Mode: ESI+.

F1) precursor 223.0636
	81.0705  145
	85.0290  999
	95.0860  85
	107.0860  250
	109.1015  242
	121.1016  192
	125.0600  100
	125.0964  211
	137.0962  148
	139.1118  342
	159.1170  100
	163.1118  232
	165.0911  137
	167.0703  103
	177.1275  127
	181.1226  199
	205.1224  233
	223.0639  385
Fragments with one fitting formula: 125.0964 C8H13O+, 107.0860 C8H11+, 95.0860 C7H11+, 85.0290 C4H5O2+, 81.0705 C6H9+. No confident formula. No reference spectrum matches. RT = 8.0 min

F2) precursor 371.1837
	79.0549  70 <C6H7+>
	91.0547  75 <C7H7+>
	93.0705  78 <C7H9+>
	95.0498  73 <C6H7O+>
	95.0861  79 <C7H11+>
	105.0703  83 <C8H9+>
	109.0651  76 <C7H9O+>
	121.0651  70 <C8H9O+>
	121.1017  70 <C9H13+>
	123.0807  72 <C8H11O+>
	131.0858  68 <C10H11+>
	133.1016  87 <C10H13+>
	147.0807  76 <C10H11O+>
	223.0943  127 <C10H16NaO4+ loss of C10H12O>
	333.1672  130 <C17H26NaO5+ loss of C3H2>
	335.1805  97
	353.1770  89
	371.1838  999 <C20H28NaO5+ (precursor)>
Tentative composition C20H28NaO5+. RT = 8.1 min

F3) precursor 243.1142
	81.0706  48 <C6H9+ loss of C7H11ClO2>
	105.0703  83 <C8H9+ loss of C5H11ClO2>
	109.1016  771 <C8H13+ loss of C5H7ClO2>
	119.0858  73 <C9H11+ loss of C4H9ClO2>
	129.0102  81 <C6H6ClO+ loss of C7H14O>
	141.0464  48 <C8H10Cl+ loss of C5H10O2>
	143.0259  999 <C7H8ClO+ loss of C6H12O>
	145.1013  63 <C11H13+ loss of C2H7ClO2>
	147.0805  135 <C10H11O+ loss of C3H9ClO>
	147.1167  172 <C11H15+ loss of C2H5ClO2>
	156.0934  90
	165.0465  128 <C10H10Cl+ loss of C3H10O2>
	169.0416  282 <C9H10ClO+ loss of C4H10O>
	171.1169  385 <C13H15+ loss of H5ClO2>
	172.1250  59
	189.1274  341 <C13H17O+ loss of H3ClO>
	207.0934  184 <C13H16Cl+ loss of 2 H2O>
	225.1052  205 <C13H18ClO+ loss of H2O>
Likely formula C13H19ClO2 ([M+H]+, ion C13H20ClO2+). RT = 8.1 min

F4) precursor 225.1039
	105.0703  136 <C8H9+ loss of C5H9ClO>
	107.0859  95 <C8H11+ loss of C5H7ClO>
	109.1016  999 <C8H13+ loss of C5H5ClO>
	119.0859  159 <C9H11+ loss of C4H7ClO>
	129.0101  91 <C6H6ClO+ loss of C7H12>
	143.0258  863 <C7H8ClO+ loss of C6H10>
	147.0806  209 <C10H11O+ loss of C3H7Cl>
	147.1169  273 <C11H15+ loss of C2H3ClO>
	156.0934  294
	161.1323  101 <C12H17+ loss of CHClO>
	165.0464  249 <C10H10Cl+ loss of C3H8O>
	169.0415  314 <C9H10ClO+ loss of C4H8>
	171.1168  722 <C13H15+ loss of H3ClO>
	180.1746  101
	189.1274  525 <C13H17O+ loss of HCl>
	207.0944  299 <C13H16Cl+ loss of H2O>
	207.1385  136
	225.1057  321 <C13H18ClO+ (precursor)>
Likely formula C13H17ClO ([M+H]+, ion C13H18ClO+). RT = 8.2 min

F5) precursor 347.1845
	93.0704  182 <C7H9+>
	105.0703  235 <C8H9+>
	109.0652  185 <C7H9O+>
	119.0858  233 <C9H11+>
	133.1012  270 <C10H13+>
	145.1013  300 <C11H13+>
	147.0569  282
	157.1013  473 <C12H13+ loss of C8H14O5>
	163.1116  183 <C11H15O+ loss of C9H12O4>
	173.1326  196 <C13H17+ loss of C7H10O5>
	203.1067  506 <C13H15O2+ loss of C7H12O3>
	265.1595  235 <C19H21O+ loss of CH6O4>
	269.1537  245 <C18H21O2+ loss of C2H6O3>
	283.1687  217 <C19H23O2+ loss of CH2O2 + H2O>
	301.1778  185
	311.1633  552
	329.1752  444 <C20H25O4+ loss of H2O>
	347.1838  999 <C20H27O5+ (precursor)>
Composition C20H27O5+; not identified further. RT = 8.2 min

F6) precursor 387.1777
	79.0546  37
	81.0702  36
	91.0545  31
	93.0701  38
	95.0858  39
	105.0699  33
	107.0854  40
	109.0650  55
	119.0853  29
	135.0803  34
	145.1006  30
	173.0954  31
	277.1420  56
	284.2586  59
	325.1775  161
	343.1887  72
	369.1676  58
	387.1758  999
Mass differences fit H2O to 369.1676, CO2 to 343.1887. Fragments with one fitting formula: 135.0803 C9H11O+, 119.0853 C9H11+, 109.0650 C7H9O+, 107.0854 C8H11+, 105.0699 C8H9+, 95.0858 C7H11+, 93.0701 C7H9+, 91.0545 C7H7+, 81.0702 C6H9+, 79.0546 C6H7+. Often a marker: 91.0545 (benzyl or tropylium); isomers are possible. No confident formula. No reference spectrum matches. RT = 8.2 min

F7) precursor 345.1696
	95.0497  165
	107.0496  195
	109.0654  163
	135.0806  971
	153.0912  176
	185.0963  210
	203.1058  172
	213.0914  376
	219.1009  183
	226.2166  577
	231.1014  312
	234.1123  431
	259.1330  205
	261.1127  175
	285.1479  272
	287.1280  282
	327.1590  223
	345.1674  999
Mass differences fit H2O to 327.1590, C2H4O2 to 285.1479. Fragments with one fitting formula: 153.0912 C9H13O2+, 135.0806 C9H11O+, 109.0654 C7H9O+, 107.0496 C7H7O+, 95.0497 C6H7O+. No confident formula. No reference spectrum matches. RT = 8.4 min

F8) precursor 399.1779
	79.0549  25
	81.0707  26 <C6H9+>
	91.0548  33 <C7H7+>
	93.0703  39 <C7H9+>
	99.0446  24
	105.0701  37 <C8H9+>
	109.0651  45 <C7H9O+>
	117.0703  24
	119.0858  37 <C9H11+>
	131.0858  36 <C10H11+>
	133.0651  24
	145.0652  27 <C10H9O+>
	145.1012  29 <C11H13+>
	159.0804  26 <C11H11O+>
	173.0575  217 <C9H10NaO2+>
	288.1333  267 <C15H21NaO4+•>
	316.1283  648 <C16H21NaO5+•>
	399.1774  999 <C21H28NaO6+ (precursor)>
Tentative composition C21H28NaO6+. RT = 8.4 min

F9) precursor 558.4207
	81.0704  39
	91.0549  49 <C7H7+>
	97.0655  38
	99.0809  37
	101.0965  49 <C6H13O+>
	107.0860  42 <C8H11+>
	109.0653  31
	109.1018  38
	115.0754  133 <C6H11O2+>
	117.0913  999 <C6H13O2+>
	119.0858  39
	121.1017  33
	175.1331  435 <C9H19O3+>
	233.1752  133 <C12H25O4+>
	291.2173  41 <C15H31O5+>
	541.3951  41 <C27H57O10+ loss of NH3>
Tentatively PPG (9), CC(O)COC(C)COC(C)COC(C)COC(C)COC(C)COC(C)COC(C)COC(C)CO (C27H56O10, [M+NH4]+). Likely class: Organooxygen compounds. RT = 8.4 min.
Possible structures for C27H56O10 [M+NH4]+ (probability): PPG (9), CC(O)COC(C)COC(C)COC(C)COC(C)COC(C)COC(C)COC(C)COC(C)CO 0.65; none of these 0.35

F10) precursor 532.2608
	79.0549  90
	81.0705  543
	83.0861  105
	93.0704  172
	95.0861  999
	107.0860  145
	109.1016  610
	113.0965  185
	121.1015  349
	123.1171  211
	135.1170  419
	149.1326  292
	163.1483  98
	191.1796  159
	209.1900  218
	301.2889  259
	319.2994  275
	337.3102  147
Fragments with one fitting formula: 163.1483 C12H19+, 149.1326 C11H17+, 135.1170 C10H15+, 123.1171 C9H15+, 121.1015 C9H13+, 113.0965 C7H13O+, 109.1016 C8H13+, 107.0860 C8H11+, 95.0861 C7H11+, 93.0704 C7H9+, 83.0861 C6H11+, 81.0705 C6H9+. No confident formula. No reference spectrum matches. RT = 8.4 min

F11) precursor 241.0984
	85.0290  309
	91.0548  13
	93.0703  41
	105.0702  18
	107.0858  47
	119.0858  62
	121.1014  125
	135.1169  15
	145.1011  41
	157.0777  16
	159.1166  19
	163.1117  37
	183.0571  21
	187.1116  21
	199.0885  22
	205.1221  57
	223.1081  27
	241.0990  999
Candidate ion formulas, none certain: C12H18O3P+ (score 0.51, explains 83%); C13H18ClO2+ (score 0.26, explains 93%). If C12H18O3P+: assigned ions: 159.1166 C12H15+, 145.1011 C11H13+, 135.1169 C10H15+, 121.1014 C9H13+, 119.0858 C9H11+, 107.0858 C8H11+, 105.0702 C8H9+, 93.0703 C7H9+, 91.0548 C7H7+. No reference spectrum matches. RT = 8.6 min

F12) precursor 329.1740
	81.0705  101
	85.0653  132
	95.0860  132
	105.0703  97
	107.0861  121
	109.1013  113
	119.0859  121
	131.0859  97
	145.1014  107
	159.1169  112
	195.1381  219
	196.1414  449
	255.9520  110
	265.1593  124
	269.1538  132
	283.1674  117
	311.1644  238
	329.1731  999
Mass differences fit H2O to 311.1644, C2H4O2 to 269.1538, CH2O2 + H2O to 265.1593. Fragments with one fitting formula: 159.1169 C12H15+, 145.1014 C11H13+, 131.0859 C10H11+, 119.0859 C9H11+, 109.1013 C8H13+, 107.0861 C8H11+, 105.0703 C8H9+, 95.0860 C7H11+, 85.0653 C5H9O+, 81.0705 C6H9+. No confident formula. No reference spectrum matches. RT = 8.6 min

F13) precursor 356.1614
	105.0701  61 <C8H9+>
	107.0855  77 <C8H11+>
	149.0964  58 <C10H13O+>
	151.0755  343 <C9H11O2+>
	171.0802  65 <C12H11O+ loss of C6H16ClNO3>
	173.0964  57 <C12H13O+ loss of C6H14ClNO3>
	177.0552  92 <C10H9O3+ loss of C8H18ClNO>
	177.0910  53 <C11H13O2+ loss of C7H14ClNO2>
	215.1433  56 <C15H19O+ loss of C3H8ClNO3>
	219.1017  345 <C13H15O3+ loss of C5H12ClNO>
	243.1379  567 <C16H19O2+ loss of C2H8ClNO2>
	245.1175  88 <C15H17O3+ loss of C3H10ClNO>
	261.1482  236 <C16H21O3+ loss of C2H6ClNO>
	275.1646  61 <C17H23O3+ loss of CH4ClNO>
	279.1143  55 <C16H20ClO2+ loss of C2H7NO2>
	285.1481  70
	303.1590  999
	339.1371  144 <C18H24ClO4+ loss of NH3>
Tentative composition C18H27ClNO4+. RT = 8.7 min

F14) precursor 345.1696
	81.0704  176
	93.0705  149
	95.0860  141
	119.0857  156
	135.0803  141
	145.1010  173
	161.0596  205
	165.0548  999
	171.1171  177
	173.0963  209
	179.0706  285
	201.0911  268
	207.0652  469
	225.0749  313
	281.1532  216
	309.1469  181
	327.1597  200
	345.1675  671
Mass differences fit H2O to 327.1597, CH2O2 + H2O to 281.1532. Fragments with one fitting formula: 171.1171 C13H15+, 145.1010 C11H13+, 135.0803 C9H11O+, 119.0857 C9H11+, 95.0860 C7H11+, 93.0705 C7H9+, 81.0704 C6H9+. No confident formula. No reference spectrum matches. RT = 8.7 min

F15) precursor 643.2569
	91.0545  27 <C7H7+>
	131.0856  28 <C10H11+>
	133.1006  30 <C10H13+>
	145.1013  30 <C11H13+>
	161.0956  29 <C11H13O+>
	195.0629  308 <C8H12NaO4+>
	213.0735  145 <C8H14NaO5+>
	281.0995  543 <C12H18NaO6+>
	281.1304  28
	299.1106  154 <C12H20NaO7+>
	367.1367  271 <C16H24NaO8+>
	385.1479  123 <C16H26NaO9+>
	402.1835  28
	453.1729  151 <C20H30NaO10+ loss of C8H14O5>
	471.1832  92 <C20H32NaO11+ loss of C8H12O4>
	539.2114  77
	557.2177  40
	643.2556  999 <C28H44NaO15+ (precursor)>
[M+Na]+ of C28H44O15, probably CC(O)CC(=O)OC(C)CC(=O)OC(C)CC(=O)OC(C)CC(=O)OC(C)CC(=O)OC(C)CC(=O)OC(C)CC(=O)O. Likely class: Carboxylic acids and derivatives. RT = 8.7 min.
Possible structures for C28H44O15 [M+Na]+ (probability): CC(O)CC(=O)OC(C)CC(=O)OC(C)CC(=O)OC(C)CC(=O)OC(C)CC(=O)OC(C)CC(=O)OC(C)CC(=O)O 0.78; none of these 0.22

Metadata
Source given for the study: environmental samples
Instrument: Q Exactive
Run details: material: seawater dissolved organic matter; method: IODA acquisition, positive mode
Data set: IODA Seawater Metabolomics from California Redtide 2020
